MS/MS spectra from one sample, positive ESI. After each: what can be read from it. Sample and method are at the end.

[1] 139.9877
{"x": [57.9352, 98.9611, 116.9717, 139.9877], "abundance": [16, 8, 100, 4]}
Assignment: Reads as inorganic or metal-containing ion. RT 681 s.

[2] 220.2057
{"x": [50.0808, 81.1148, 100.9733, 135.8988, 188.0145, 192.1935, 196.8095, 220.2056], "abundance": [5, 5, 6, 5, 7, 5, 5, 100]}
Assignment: Composition C15H26N+; not identified further. A better scan would help confirm this. RT 645 s.

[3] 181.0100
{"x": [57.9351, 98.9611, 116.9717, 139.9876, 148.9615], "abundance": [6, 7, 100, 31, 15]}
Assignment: Reads as inorganic or metal-containing ion. RT 653 s.

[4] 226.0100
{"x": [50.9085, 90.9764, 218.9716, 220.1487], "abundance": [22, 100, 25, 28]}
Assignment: Reads as inorganic or metal-containing ion. RT 653 s.

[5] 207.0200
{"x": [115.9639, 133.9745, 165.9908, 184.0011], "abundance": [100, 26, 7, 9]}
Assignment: Reads as inorganic or metal-containing ion. A better scan would help confirm this. RT 648 s.

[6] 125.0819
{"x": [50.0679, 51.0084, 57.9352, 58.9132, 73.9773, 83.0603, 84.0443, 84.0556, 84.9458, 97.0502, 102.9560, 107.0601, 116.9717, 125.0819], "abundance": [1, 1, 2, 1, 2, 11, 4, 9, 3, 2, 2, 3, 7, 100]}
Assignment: Ion formula probably C5H9N4+. RT 651 s.

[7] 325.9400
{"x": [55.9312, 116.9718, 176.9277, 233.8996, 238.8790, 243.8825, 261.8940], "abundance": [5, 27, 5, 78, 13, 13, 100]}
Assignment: Reads as inorganic or metal-containing ion. RT 651 s.

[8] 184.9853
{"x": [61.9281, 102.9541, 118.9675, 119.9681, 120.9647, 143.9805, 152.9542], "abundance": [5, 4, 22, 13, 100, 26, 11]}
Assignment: Reads as inorganic or metal-containing ion. RT 659 s.

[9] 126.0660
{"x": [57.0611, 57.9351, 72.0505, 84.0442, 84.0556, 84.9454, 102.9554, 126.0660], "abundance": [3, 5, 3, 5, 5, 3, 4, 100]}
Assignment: Ion formula probably C5H8N3O+. RT 678 s.

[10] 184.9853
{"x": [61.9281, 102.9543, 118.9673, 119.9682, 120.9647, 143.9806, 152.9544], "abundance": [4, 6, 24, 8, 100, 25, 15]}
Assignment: Reads as inorganic or metal-containing ion. RT 680 s.

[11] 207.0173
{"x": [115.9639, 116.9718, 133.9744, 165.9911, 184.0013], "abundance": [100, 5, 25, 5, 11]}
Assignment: Reads as inorganic or metal-containing ion. RT 638 s.

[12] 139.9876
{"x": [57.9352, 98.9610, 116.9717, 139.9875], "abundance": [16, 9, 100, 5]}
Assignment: Reads as inorganic or metal-containing ion. RT 650 s.

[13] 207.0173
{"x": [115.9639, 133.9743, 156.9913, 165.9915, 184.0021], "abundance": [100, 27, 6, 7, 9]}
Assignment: Reads as inorganic or metal-containing ion. RT 669 s.

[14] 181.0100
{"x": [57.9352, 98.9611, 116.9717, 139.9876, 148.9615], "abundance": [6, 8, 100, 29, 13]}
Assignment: Reads as inorganic or metal-containing ion. RT 673 s.

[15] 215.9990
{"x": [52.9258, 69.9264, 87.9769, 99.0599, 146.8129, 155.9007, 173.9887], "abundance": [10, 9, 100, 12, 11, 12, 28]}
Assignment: Reads as inorganic or metal-containing ion. RT 665 s.

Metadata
MS platform: Q Exactive
Run type: blank
Method: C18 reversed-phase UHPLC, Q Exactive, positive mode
Data set: SEED - Rat Cecum
Tags: SEED, CMI, rat, cecum
Repository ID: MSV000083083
